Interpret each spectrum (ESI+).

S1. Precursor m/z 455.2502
x = 70.0654, relInt = 590, annotation = C4H8N+; x = 72.0812, relInt = 528, annotation = C4H10N+; x = 84.0445, relInt = 107, annotation = C4H6NO+; x = 84.0810, relInt = 353, annotation = C5H10N+; x = 86.0965, relInt = 627, annotation = C5H12N+; x = 110.0715, relInt = 450, annotation = C5H8N3+; x = 120.0810, relInt = 156, annotation = C8H10N+; x = 129.1024, relInt = 427, annotation = C6H13N2O+; x = 136.0758, relInt = 140, annotation = C8H10NO+; x = 156.0771, relInt = 872, annotation = C6H10N3O2+; x = 173.1284, relInt = 280, annotation = C8H17N2O2+; x = 354.1979, relInt = 107; x = 411.2238, relInt = 353, annotation = C19H31N4O6+ (C2H4O lost); x = 455.2499, relInt = 999, annotation = C21H35N4O7+ (precursor)
ID: Tentative composition C21H35N4O7+. This ion alone may not settle the call. Estimated probability 0.79. Elutes at 1.9 min.

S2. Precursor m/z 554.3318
x = 70.0655, relInt = 74, annotation = C4H8N+; x = 72.0811, relInt = 56, annotation = C4H10N+; x = 86.0968, relInt = 128, annotation = C5H12N+; x = 110.0713, relInt = 276, annotation = C5H8N3+; x = 124.0872, relInt = 999, annotation = C6H10N3+; x = 152.0829, relInt = 44, annotation = C7H10N3O+; x = 181.1091, relInt = 160, annotation = C8H13N4O+; x = 209.1037, relInt = 633, annotation = C9H13N4O2+; x = 249.0994, relInt = 44, annotation = C11H13N4O3+; x = 304.1782, relInt = 195, annotation = C15H22N5O2+; x = 322.1877, relInt = 211; x = 435.2716, relInt = 53, annotation = C21H35N6O4+; x = 551.7211, relInt = 44; x = 554.3323, relInt = 122, annotation = C25H44N7O7+ (precursor)
ID: C25H44N7O7+; most likely C25H43N7O7 as [M+H]+. No structure assigned. Estimated probability 0.78. Elutes at 1.9 min.

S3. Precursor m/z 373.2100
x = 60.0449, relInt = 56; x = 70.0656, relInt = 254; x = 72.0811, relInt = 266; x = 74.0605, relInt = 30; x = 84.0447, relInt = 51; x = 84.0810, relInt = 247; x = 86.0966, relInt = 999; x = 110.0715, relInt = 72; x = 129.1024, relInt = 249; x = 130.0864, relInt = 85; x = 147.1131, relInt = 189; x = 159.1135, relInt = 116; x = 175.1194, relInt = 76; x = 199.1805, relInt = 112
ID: Low-mass fragments fit 159.1135 C7H15N2O2+, 147.1131 C6H15N2O2+, 130.0864 C6H12NO2+, 129.1024 C6H13N2O+, 110.0715 C5H8N3+, 86.0966 C5H12N+, 84.0810 C5H10N+, 84.0447 C4H6NO+, 72.0811 C4H10N+, 70.0656 C4H8N+, 60.0449 C2H6NO+. Possible markers: 86.0966 (leucine or isoleucine immonium), 84.0810 (lysine or pipecolate immonium), 70.0656 (proline immonium). Elutes at 1.9 min.

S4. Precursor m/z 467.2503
x = 56.0500, relInt = 110, annotation = C3H6N+; x = 70.0655, relInt = 394, annotation = C4H8N+; x = 72.0811, relInt = 464, annotation = C4H10N+; x = 74.0605, relInt = 489, annotation = C3H8NO+; x = 84.0446, relInt = 213, annotation = C4H6NO+; x = 84.0811, relInt = 189, annotation = C5H10N+; x = 86.0965, relInt = 999, annotation = C5H12N+; x = 102.0552, relInt = 242, annotation = C4H8NO2+; x = 110.0716, relInt = 339, annotation = C5H8N3+; x = 120.0810, relInt = 255, annotation = C8H10N+; x = 129.1026, relInt = 113, annotation = C6H13N2O+; x = 136.0760, relInt = 299, annotation = C8H10NO+; x = 182.0812, relInt = 431, annotation = C9H12NO3+; x = 283.1290, relInt = 217, annotation = C13H19N2O5+
ID: Tentative composition C22H35N4O7+. Estimated probability 0.56. Elutes at 1.9 min.

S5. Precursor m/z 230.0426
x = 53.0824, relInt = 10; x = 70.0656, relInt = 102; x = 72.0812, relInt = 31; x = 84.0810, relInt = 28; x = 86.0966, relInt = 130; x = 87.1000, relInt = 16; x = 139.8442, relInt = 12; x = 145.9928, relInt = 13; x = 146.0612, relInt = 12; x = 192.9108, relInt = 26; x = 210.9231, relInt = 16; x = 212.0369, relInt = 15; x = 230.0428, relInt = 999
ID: The ion is C10H9NNaO4+. This ion alone may not settle the call. Elutes at 1.9 min.

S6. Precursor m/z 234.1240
x = 60.0449, relInt = 66, annotation = C2H6NO+; x = 70.0655, relInt = 154, annotation = C4H8N+; x = 72.0812, relInt = 95, annotation = C4H10N+; x = 74.0604, relInt = 133, annotation = C3H8NO+; x = 78.9197, relInt = 71; x = 86.0965, relInt = 425, annotation = C5H12N+; x = 110.0711, relInt = 89, annotation = C5H8N3+; x = 120.0813, relInt = 439, annotation = C8H10N+; x = 129.1036, relInt = 80; x = 136.0762, relInt = 73, annotation = C8H10NO+ (C4H6N2O lost); x = 156.1383, relInt = 74; x = 174.1493, relInt = 87; x = 177.0364, relInt = 61; x = 234.1244, relInt = 999, annotation = C12H16N3O2+ (precursor)
ID: Tentative composition C12H16N3O2+. Estimated probability 0.56. Elutes at 1.9 min.

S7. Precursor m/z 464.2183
x = 70.0656, relInt = 279, annotation = C4H8N+; x = 72.0811, relInt = 116, annotation = C4H10N+; x = 84.0810, relInt = 129, annotation = C5H10N+; x = 86.0967, relInt = 999, annotation = C5H12N+; x = 100.0760, relInt = 134, annotation = C5H10NO+; x = 110.0718, relInt = 161, annotation = C5H8N3+; x = 129.1026, relInt = 97, annotation = C6H13N2O+; x = 130.0868, relInt = 105, annotation = C6H12NO2+; x = 157.0611, relInt = 113, annotation = C6H9N2O3+; x = 173.1288, relInt = 104, annotation = C8H17N2O2+; x = 174.0876, relInt = 149, annotation = C6H12N3O3+; x = 184.0721, relInt = 94, annotation = C7H10N3O3+; x = 202.0827, relInt = 137, annotation = C7H12N3O4+; x = 315.1673, relInt = 139, annotation = C13H23N4O5+
ID: C18H34N5O7S+; most likely C18H33N5O7S as [M+H]+. No structure assigned. Likely class: Polypeptides. Estimated probability 0.83. Elutes at 2.0 min.
Chance of each structure for C18H33N5O7S [M+H]+: CCC(C)C(NC(=O)C(CO)NC(=O)C(N)CC(N)=O)C(=O)NC(CCSC)C(=O)O (in silico), p=10% | CSCCC(NC(=O)C(CC(C)C)NC(=O)C(CO)NC(=O)C(N)CC(N)=O)C(=O)O (in silico), p=6% | other, p=84%

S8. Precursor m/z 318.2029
x = 70.0656, relInt = 128, annotation = C4H8N+; x = 72.0812, relInt = 344, annotation = C4H10N+; x = 84.0810, relInt = 209, annotation = C5H10N+; x = 86.0967, relInt = 506, annotation = C5H12N+; x = 87.0555, relInt = 124, annotation = C3H7N2O+; x = 110.0715, relInt = 124, annotation = C5H8N3+; x = 120.0809, relInt = 135, annotation = C8H10N+; x = 129.1025, relInt = 198, annotation = C6H13N2O+; x = 130.0866, relInt = 104, annotation = C6H12NO2+; x = 136.0757, relInt = 108, annotation = C8H10NO+; x = 159.1131, relInt = 999, annotation = C7H15N2O2+; x = 173.1286, relInt = 191, annotation = C8H17N2O2+; x = 187.1080, relInt = 199, annotation = C8H15N2O3+; x = 277.1292, relInt = 110
ID: [M+H]+ of C14H27N3O5; a weak lead is Ser-Val-Leu, CC(C)CC(NC(=O)C(NC(=O)C(N)CO)C(C)C)C(=O)O or something close to it. Estimated probability 0.51. Elutes at 2.0 min.
Chance of each structure for C14H27N3O5 [M+H]+: Ser-Val-Ile, CCC(C)C(NC(=O)C(NC(=O)C(N)CO)C(C)C)C(=O)O, p=20% | Ser-Val-Leu, CC(C)CC(NC(=O)C(NC(=O)C(N)CO)C(C)C)C(=O)O, p=15% | Ser-Leu-Val, CC(C)CC(NC(=O)C(N)CO)C(=O)NC(C(=O)O)C(C)C, p=7% | other, p=58%

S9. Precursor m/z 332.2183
x = 70.0656, relInt = 61, annotation = C4H8N+; x = 72.0811, relInt = 205, annotation = C4H10N+; x = 74.0604, relInt = 98, annotation = C3H8NO+; x = 84.0445, relInt = 52, annotation = C4H6NO+; x = 84.0810, relInt = 70, annotation = C5H10N+; x = 86.0966, relInt = 222, annotation = C5H12N+; x = 101.0711, relInt = 160, annotation = C4H9N2O+; x = 120.0811, relInt = 47, annotation = C8H10N+; x = 128.1071, relInt = 81, annotation = C7H14NO+; x = 129.1025, relInt = 101, annotation = C6H13N2O+; x = 130.0864, relInt = 46, annotation = C6H12NO2+; x = 173.1288, relInt = 999, annotation = C8H17N2O2+; x = 187.1446, relInt = 60, annotation = C9H19N2O2+; x = 201.1235, relInt = 223, annotation = C9H17N2O3+
ID: C15H30N3O5+; most likely C15H29N3O5 as [M+H]+. No structure assigned. Estimated probability 0.97. Elutes at 2.0 min.
Chance of each structure for C15H29N3O5 [M+H]+: Thr-Val-Leu, CC(C)CC(NC(=O)C(NC(=O)C(N)C(C)O)C(C)C)C(=O)O, p=20% | Thr-Val-Ile, CCC(C)C(NC(=O)C(NC(=O)C(N)C(C)O)C(C)C)C(=O)O, p=14% | other, p=66%

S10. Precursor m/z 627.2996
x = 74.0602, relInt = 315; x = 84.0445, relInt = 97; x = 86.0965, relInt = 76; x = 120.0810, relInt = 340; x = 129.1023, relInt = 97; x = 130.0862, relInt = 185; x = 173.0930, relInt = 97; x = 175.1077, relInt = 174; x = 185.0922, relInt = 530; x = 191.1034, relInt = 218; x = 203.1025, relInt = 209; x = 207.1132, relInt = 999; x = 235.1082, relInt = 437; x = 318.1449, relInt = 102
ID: Low-mass fragments fit 130.0862 C6H12NO2+, 129.1023 C6H13N2O+, 120.0810 C8H10N+, 86.0965 C5H12N+, 84.0445 C4H6NO+, 74.0602 C3H8NO+. Possible markers: 120.0810 (phenylalanine immonium). Elutes at 2.1 min.

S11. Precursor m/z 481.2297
x = 70.0655, relInt = 309, annotation = C4H8N+; x = 72.0811, relInt = 385, annotation = C4H10N+; x = 84.0447, relInt = 253, annotation = C4H6NO+; x = 84.0811, relInt = 228, annotation = C5H10N+; x = 86.0966, relInt = 999, annotation = C5H12N+; x = 102.0551, relInt = 667, annotation = C4H8NO2+; x = 110.0714, relInt = 175, annotation = C5H8N3+; x = 136.0760, relInt = 502, annotation = C8H10NO+; x = 171.1128, relInt = 451, annotation = C8H15N2O2+; x = 182.0815, relInt = 373, annotation = C9H12NO3+; x = 187.0716, relInt = 243, annotation = C7H11N2O4+; x = 293.1127, relInt = 374, annotation = C14H17N2O5+; x = 300.1543, relInt = 173; x = 368.1544, relInt = 183
ID: C22H33N4O8+; most likely C22H32N4O8 as [M+H]+. No structure assigned. Likely class: Polypeptides. Estimated probability 0.90. Elutes at 2.1 min.
Chance of each structure for C22H32N4O8 [M+H]+: CC(C)CC(N)C(=O)NCC(=O)NC(CCC(=O)O)C(=O)NC(Cc1ccc(O)cc1)C(=O)O (in silico), p=12% | CCC(C)C(N)C(=O)NCC(=O)NC(CCC(=O)O)C(=O)NC(Cc1ccc(O)cc1)C(=O)O (in silico), p=4% | other, p=84%

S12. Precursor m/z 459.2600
x = 70.0655, relInt = 334, annotation = C4H8N+; x = 72.0811, relInt = 541, annotation = C4H10N+; x = 84.0447, relInt = 101, annotation = C4H6NO+; x = 84.0810, relInt = 219, annotation = C5H10N+; x = 86.0966, relInt = 999, annotation = C5H12N+; x = 87.0555, relInt = 153, annotation = C3H7N2O+; x = 101.0711, relInt = 107, annotation = C4H9N2O+; x = 110.0715, relInt = 94, annotation = C5H8N3+; x = 129.1023, relInt = 274, annotation = C6H13N2O+; x = 130.0863, relInt = 94, annotation = C6H12NO2+; x = 147.1130, relInt = 138, annotation = C6H15N2O2+; x = 212.0672, relInt = 166, annotation = C8H10N3O4+; x = 229.0933, relInt = 220, annotation = C8H13N4O4+; x = 328.1614, relInt = 99
ID: Tentative composition C24H35N4O5+. This spectrum alone may not be enough to confirm it. Estimated probability 0.68. Elutes at 2.1 min.
Chance of each structure for C24H34N4O5 [M+H]+: CC(C)C(N)C(=O)N1CCCC1C(=O)N1CCCC1C(=O)NC(Cc1ccccc1)C(=O)O (in silico), p=14% | other, p=86%

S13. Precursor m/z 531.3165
x = 70.0655, relInt = 303, annotation = C4H8N+; x = 72.0811, relInt = 222, annotation = C4H10N+; x = 74.0603, relInt = 73, annotation = C3H8NO+; x = 84.0447, relInt = 98, annotation = C4H6NO+; x = 84.0810, relInt = 113, annotation = C5H10N+; x = 86.0966, relInt = 999, annotation = C5H12N+; x = 101.0710, relInt = 123, annotation = C4H9N2O+; x = 129.1025, relInt = 118, annotation = C6H13N2O+; x = 131.1178, relInt = 173, annotation = C6H15N2O+; x = 136.0760, relInt = 92, annotation = C8H10NO+; x = 145.0972, relInt = 182, annotation = C6H13N2O2+; x = 173.0924, relInt = 195, annotation = C7H13N2O3+; x = 225.1238, relInt = 88, annotation = C11H17N2O3+; x = 242.1504, relInt = 239, annotation = C11H20N3O3+
ID: Tentative composition C23H43N6O8+. Estimated probability 0.65. Elutes at 2.1 min.

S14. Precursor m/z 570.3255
x = 70.0655, relInt = 937, annotation = C4H8N+; x = 72.0812, relInt = 367, annotation = C4H10N+; x = 84.0810, relInt = 143, annotation = C5H10N+; x = 86.0966, relInt = 287, annotation = C5H12N+; x = 110.0717, relInt = 235, annotation = C5H8N3+; x = 129.1026, relInt = 127, annotation = C6H13N2O+; x = 155.0820, relInt = 141, annotation = C7H11N2O2+; x = 183.1136, relInt = 142, annotation = C9H15N2O2+; x = 186.0880, relInt = 153, annotation = C7H12N3O3+; x = 215.1393, relInt = 999, annotation = C10H19N2O3+; x = 229.1299, relInt = 181, annotation = C9H17N4O3+; x = 257.1252, relInt = 319, annotation = C10H17N4O4+; x = 328.1994, relInt = 177, annotation = C14H26N5O4+; x = 356.1931, relInt = 190, annotation = C15H26N5O5+
ID: Tentative composition C25H44N7O8+. Estimated probability 0.66. Elutes at 2.2 min.

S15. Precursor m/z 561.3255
x = 70.0656, relInt = 262, annotation = C4H8N+; x = 72.0812, relInt = 800, annotation = C4H10N+; x = 84.0446, relInt = 148, annotation = C4H6NO+; x = 86.0966, relInt = 330, annotation = C5H12N+; x = 101.0712, relInt = 227, annotation = C4H9N2O+; x = 117.1024, relInt = 114, annotation = C5H13N2O+; x = 120.0660, relInt = 124, annotation = C4H10NO3+; x = 187.1444, relInt = 999, annotation = C9H19N2O2+; x = 213.0877, relInt = 143; x = 215.1396, relInt = 564, annotation = C10H19N2O3+; x = 228.1347, relInt = 278, annotation = C10H18N3O3+; x = 230.1139, relInt = 480, annotation = C9H16N3O4+; x = 231.0977, relInt = 248, annotation = C9H15N2O5+; x = 248.1244, relInt = 240, annotation = C9H18N3O5+
ID: C24H45N6O9+; most likely C24H44N6O9 as [M+H]+. No structure assigned. Estimated probability 0.72. Elutes at 2.2 min.

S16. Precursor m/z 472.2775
x = 70.0655, relInt = 999, annotation = C4H8N+; x = 72.0811, relInt = 345, annotation = C4H10N+; x = 84.0446, relInt = 182, annotation = C4H6NO+; x = 84.0810, relInt = 170, annotation = C5H10N+; x = 86.0966, relInt = 945, annotation = C5H12N+; x = 110.0715, relInt = 205, annotation = C5H8N3+; x = 129.1024, relInt = 168, annotation = C6H13N2O+; x = 156.0770, relInt = 172, annotation = C6H10N3O2+; x = 157.0976, relInt = 171, annotation = C7H13N2O2+; x = 167.0817, relInt = 336, annotation = C8H11N2O2+; x = 185.0924, relInt = 460, annotation = C8H13N2O3+; x = 229.1543, relInt = 132, annotation = C11H21N2O3+; x = 280.1657, relInt = 191, annotation = C14H22N3O3+; x = 298.1761, relInt = 212, annotation = C14H24N3O4+
ID: C21H38N5O7+; most likely C21H37N5O7 as [M+H]+. No structure assigned. Likely class: Polypeptides. A better scan would help confirm this. Estimated probability 0.92. Elutes at 2.2 min.

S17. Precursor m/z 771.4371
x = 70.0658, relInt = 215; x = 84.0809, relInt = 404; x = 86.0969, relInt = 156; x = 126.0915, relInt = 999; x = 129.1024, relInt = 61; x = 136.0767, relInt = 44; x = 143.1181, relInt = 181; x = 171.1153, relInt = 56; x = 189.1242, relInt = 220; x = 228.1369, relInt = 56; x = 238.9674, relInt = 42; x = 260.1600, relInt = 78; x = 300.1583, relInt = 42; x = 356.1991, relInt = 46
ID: Low-mass fragments fit 143.1181 C7H15N2O+, 129.1024 C6H13N2O+, 126.0915 C7H12NO+, 86.0969 C5H12N+, 84.0809 C5H10N+, 70.0658 C4H8N+. Possible markers: 86.0969 (leucine or isoleucine immonium), 84.0809 (lysine or pipecolate immonium), 70.0658 (proline immonium). Elutes at 2.3 min.

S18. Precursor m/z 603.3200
x = 70.0655, relInt = 496, annotation = C4H8N+; x = 72.0812, relInt = 364, annotation = C4H10N+; x = 84.0447, relInt = 180, annotation = C4H6NO+; x = 84.0810, relInt = 203, annotation = C5H10N+; x = 86.0966, relInt = 999, annotation = C5H12N+; x = 101.0711, relInt = 153, annotation = C4H9N2O+; x = 102.0551, relInt = 162, annotation = C4H8NO2+; x = 110.0714, relInt = 173, annotation = C5H8N3+; x = 129.1024, relInt = 317, annotation = C6H13N2O+; x = 136.0762, relInt = 269, annotation = C8H10NO+; x = 173.1288, relInt = 145, annotation = C8H17N2O2+; x = 419.2021, relInt = 142; x = 486.2826, relInt = 146; x = 603.3237, relInt = 622, annotation = C26H44N8NaO7+ (precursor)
ID: C26H44N8NaO7+; most likely C26H44N8O7 as [M+Na]+. No structure assigned. This ion alone may not settle the call. Estimated probability 0.84. Elutes at 2.3 min.

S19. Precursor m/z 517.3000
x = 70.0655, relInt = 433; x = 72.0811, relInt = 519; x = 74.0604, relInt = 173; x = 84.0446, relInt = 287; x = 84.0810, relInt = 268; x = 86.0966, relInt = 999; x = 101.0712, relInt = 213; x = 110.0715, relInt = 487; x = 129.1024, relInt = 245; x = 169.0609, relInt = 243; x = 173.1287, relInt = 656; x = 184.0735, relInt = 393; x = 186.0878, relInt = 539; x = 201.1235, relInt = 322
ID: Low-mass fragments fit 173.1287 C8H17N2O2+, 169.0609 C7H9N2O3+, 129.1024 C6H13N2O+, 110.0715 C5H8N3+, 101.0712 C4H9N2O+, 86.0966 C5H12N+, 84.0810 C5H10N+, 84.0446 C4H6NO+, 74.0604 C3H8NO+, 72.0811 C4H10N+, 70.0655 C4H8N+. Possible markers: 110.0715 (histidine immonium), 84.0810 (lysine or pipecolate immonium), 84.0446 (glutamate or glutamine fragment). Elutes at 2.3 min.

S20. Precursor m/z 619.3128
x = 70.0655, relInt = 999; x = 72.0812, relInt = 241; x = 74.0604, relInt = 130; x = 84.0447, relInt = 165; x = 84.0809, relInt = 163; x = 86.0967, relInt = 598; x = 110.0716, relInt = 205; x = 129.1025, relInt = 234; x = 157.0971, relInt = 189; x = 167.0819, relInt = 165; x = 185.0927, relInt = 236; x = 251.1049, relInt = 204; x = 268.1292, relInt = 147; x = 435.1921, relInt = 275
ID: Low-mass fragments fit 167.0819 C8H11N2O2+, 157.0971 C7H13N2O2+, 129.1025 C6H13N2O+, 110.0716 C5H8N3+, 86.0967 C5H12N+, 84.0809 C5H10N+, 84.0447 C4H6NO+, 74.0604 C3H8NO+, 72.0812 C4H10N+, 70.0655 C4H8N+. Possible markers: 110.0716 (histidine immonium), 86.0967 (leucine or isoleucine immonium), 84.0809 (lysine or pipecolate immonium). Elutes at 2.3 min.

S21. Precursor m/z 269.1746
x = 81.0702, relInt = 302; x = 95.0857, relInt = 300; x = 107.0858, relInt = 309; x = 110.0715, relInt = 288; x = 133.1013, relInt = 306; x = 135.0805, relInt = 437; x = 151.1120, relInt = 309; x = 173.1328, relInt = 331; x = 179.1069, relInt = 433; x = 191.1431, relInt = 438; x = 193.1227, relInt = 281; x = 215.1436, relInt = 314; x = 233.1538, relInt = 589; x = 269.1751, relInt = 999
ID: Mass differences fit 2 H2O to 233.1538, 3 H2O to 215.1436. Low-mass fragments fit 151.1120 C10H15O+, 135.0805 C9H11O+, 133.1013 C10H13+, 110.0715 C5H8N3+, 107.0858 C8H11+, 95.0857 C7H11+, 81.0702 C6H9+. Possible markers: 110.0715 (histidine immonium). Elutes at 2.3 min.

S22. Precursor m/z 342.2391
x = 70.0655, relInt = 341, annotation = C4H8N+; x = 72.0812, relInt = 331, annotation = C4H10N+; x = 84.0445, relInt = 75, annotation = C4H6NO+; x = 84.0810, relInt = 147, annotation = C5H10N+; x = 86.0966, relInt = 999, annotation = C5H12N+; x = 110.0715, relInt = 200, annotation = C5H8N3+; x = 116.0707, relInt = 348, annotation = C5H10NO2+; x = 120.0810, relInt = 60, annotation = C8H10N+; x = 129.1024, relInt = 129, annotation = C6H13N2O+; x = 136.0760, relInt = 65, annotation = C8H10NO+; x = 156.0770, relInt = 110, annotation = C6H10N3O2+; x = 185.1649, relInt = 59, annotation = C10H21N2O+; x = 199.1808, relInt = 247, annotation = C11H23N2O+; x = 227.1758, relInt = 69, annotation = C12H23N2O2+
ID: [M+H]+ of C17H31N3O4; a weak lead is Leu-Ile-Pro, CCC(C)C(NC(=O)C(N)CC(C)C)C(=O)N1CCCC1C(=O)O or something close to it. Estimated probability 0.51. Elutes at 2.3 min.

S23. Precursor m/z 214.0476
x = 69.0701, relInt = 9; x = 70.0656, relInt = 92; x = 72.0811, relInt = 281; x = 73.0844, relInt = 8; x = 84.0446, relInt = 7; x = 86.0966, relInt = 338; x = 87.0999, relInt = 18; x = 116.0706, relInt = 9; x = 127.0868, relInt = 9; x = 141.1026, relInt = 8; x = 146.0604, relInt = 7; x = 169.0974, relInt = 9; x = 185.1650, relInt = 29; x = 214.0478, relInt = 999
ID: Tentative composition C10H9NNaO3+. This spectrum alone may not be enough to confirm it. Elutes at 2.4 min.

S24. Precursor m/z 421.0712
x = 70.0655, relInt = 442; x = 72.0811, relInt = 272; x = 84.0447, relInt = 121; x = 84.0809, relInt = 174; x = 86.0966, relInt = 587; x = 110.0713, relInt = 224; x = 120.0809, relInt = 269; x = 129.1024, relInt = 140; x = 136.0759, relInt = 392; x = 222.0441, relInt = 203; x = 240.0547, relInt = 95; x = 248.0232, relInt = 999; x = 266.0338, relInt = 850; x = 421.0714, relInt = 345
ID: Low-mass fragments fit 136.0759 C8H10NO+, 129.1024 C6H13N2O+, 120.0809 C8H10N+, 110.0713 C5H8N3+, 86.0966 C5H12N+, 84.0809 C5H10N+, 84.0447 C4H6NO+, 72.0811 C4H10N+, 70.0655 C4H8N+. Possible markers: 136.0759 (tyrosine immonium), 120.0809 (phenylalanine immonium), 110.0713 (histidine immonium). Candidate ion formulas, none certain: C18H17N2O8S+ (score 0.09, explains 92%). Elutes at 2.4 min.

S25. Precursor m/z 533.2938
x = 70.0655, relInt = 146, annotation = C4H8N+; x = 72.0811, relInt = 999, annotation = C4H10N+; x = 86.0966, relInt = 410, annotation = C5H12N+; x = 129.1023, relInt = 86, annotation = C6H13N2O+; x = 145.0608, relInt = 108, annotation = C5H9N2O3+; x = 173.1287, relInt = 591, annotation = C8H17N2O2+; x = 187.1081, relInt = 87, annotation = C8H15N2O3+; x = 201.1235, relInt = 356, annotation = C9H17N2O3+; x = 213.1238, relInt = 77, annotation = C10H17N2O3+; x = 244.1296, relInt = 147, annotation = C10H18N3O4+; x = 264.1346, relInt = 73, annotation = C13H18N3O3+; x = 313.1505, relInt = 138; x = 327.1671, relInt = 74, annotation = C14H23N4O5+; x = 331.1622, relInt = 82, annotation = C13H23N4O6+
ID: Tentative composition C22H41N6O9+. Estimated probability 0.56. Elutes at 2.4 min.

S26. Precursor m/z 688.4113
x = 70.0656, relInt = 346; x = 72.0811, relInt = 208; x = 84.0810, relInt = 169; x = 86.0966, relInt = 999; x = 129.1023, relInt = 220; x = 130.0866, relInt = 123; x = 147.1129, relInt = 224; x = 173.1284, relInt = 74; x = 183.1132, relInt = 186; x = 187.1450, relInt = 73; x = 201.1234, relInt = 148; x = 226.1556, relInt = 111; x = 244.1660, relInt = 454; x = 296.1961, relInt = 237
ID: Low-mass fragments fit 147.1129 C6H15N2O2+, 130.0866 C6H12NO2+, 129.1023 C6H13N2O+, 86.0966 C5H12N+, 84.0810 C5H10N+, 72.0811 C4H10N+, 70.0656 C4H8N+. Possible markers: 86.0966 (leucine or isoleucine immonium), 84.0810 (lysine or pipecolate immonium), 70.0656 (proline immonium). Candidate ion formulas, none certain: C44H54N3O4+ (score 0.10, explains 97%). Elutes at 2.4 min.

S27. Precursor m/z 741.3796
x = 70.0655, relInt = 999, annotation = C4H8N+; x = 74.0604, relInt = 92, annotation = C3H8NO+; x = 84.0807, relInt = 175, annotation = C5H10N+; x = 86.0967, relInt = 430, annotation = C5H12N+; x = 110.0714, relInt = 108, annotation = C5H8N3+; x = 116.0707, relInt = 108, annotation = C5H10NO2+; x = 136.0761, relInt = 81, annotation = C8H10NO+; x = 141.1022, relInt = 86, annotation = C7H13N2O+; x = 169.0971, relInt = 109, annotation = C8H13N2O2+; x = 183.1491, relInt = 469, annotation = C10H19N2O+; x = 211.1444, relInt = 231, annotation = C11H19N2O2+; x = 231.0979, relInt = 103, annotation = C9H15N2O5+; x = 325.1854, relInt = 449, annotation = C14H29O8+; x = 440.2504, relInt = 121
ID: Tentative composition C32H53N8O12+. Estimated probability 0.71. Elutes at 2.5 min.
Chance of each structure for C32H52N8O12 [M+H]+: CC(C)CC(NC(=O)C1CCCN1C(=O)C(C)NC(=O)C(CCC(=O)O)NC(=O)C(N)C(C)O)C(=O)NC(CC(N)=O)C(=O)N1CCCC1C(=O)O (in silico), p=12% | other, p=88%

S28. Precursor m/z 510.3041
x = 70.0655, relInt = 67, annotation = C4H8N+; x = 86.0966, relInt = 264, annotation = C5H12N+; x = 110.0714, relInt = 999, annotation = C5H8N3+; x = 131.1181, relInt = 54, annotation = C6H15N2O+; x = 138.0663, relInt = 98, annotation = C6H8N3O+; x = 178.1341, relInt = 237, annotation = C10H16N3+; x = 206.1290, relInt = 48, annotation = C11H16N3O+; x = 223.1557, relInt = 555, annotation = C11H19N4O+; x = 242.1502, relInt = 191, annotation = C11H20N3O3+; x = 243.1338, relInt = 73, annotation = C11H19N2O4+; x = 251.1504, relInt = 635, annotation = C12H19N4O2+; x = 260.1606, relInt = 50, annotation = C11H22N3O4+; x = 361.1988, relInt = 155, annotation = C17H25N6O3+; x = 510.3044, relInt = 158, annotation = C23H40N7O6+ (precursor)
ID: C23H40N7O6+; most likely C23H39N7O6 as [M+H]+. No structure assigned. Estimated probability 0.76. Elutes at 2.5 min.

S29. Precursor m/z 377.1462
x = 60.0449, relInt = 81, annotation = C2H6NO+; x = 69.0339, relInt = 133, annotation = C4H5O+; x = 70.0655, relInt = 315, annotation = C4H8N+; x = 72.0812, relInt = 197, annotation = C4H10N+; x = 84.0447, relInt = 108, annotation = C4H6NO+; x = 84.0810, relInt = 172, annotation = C5H10N+; x = 86.0966, relInt = 451, annotation = C5H12N+; x = 110.0715, relInt = 150, annotation = C5H8N3+; x = 120.0810, relInt = 184, annotation = C8H10N+; x = 129.1024, relInt = 155, annotation = C6H13N2O+; x = 136.0760, relInt = 94, annotation = C8H10NO+; x = 172.0872, relInt = 84, annotation = C10H10N3+; x = 243.0879, relInt = 999, annotation = C12H11N4O2+ from *n1c2nc(=O)[nH]c(=O)c-2nc2cc(C)c(C)cc21; x = 377.1462, relInt = 803, annotation = C17H21N4O6+ (precursor)
ID: [M+H]+ of C17H20N4O6, probably Riboflavin, Cc1cc2nc3c(=O)[nH]c(=O)nc-3n(CC(O)C(O)C(O)CO)c2cc1C. Likely class: Pteridines and derivatives. Estimated probability 0.87. Elutes at 2.5 min.
Chance of each structure for C17H20N4O6 [M+H]+: Riboflavin, Cc1cc2nc3c(=O)[nH]c(=O)nc-3n(CC(O)C(O)C(O)CO)c2cc1C, p=87% | other, p=13%

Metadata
Organism: Mus musculus
Instrument: Q Exactive
Preparation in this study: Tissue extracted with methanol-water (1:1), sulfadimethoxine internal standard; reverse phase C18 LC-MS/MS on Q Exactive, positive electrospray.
Sample metadata: material: caecum; extract: methanol-water (1:1); method: reverse phase C18, positive ESI, Q Exactive
Title: ABX 3D Mouse Plates 1-16
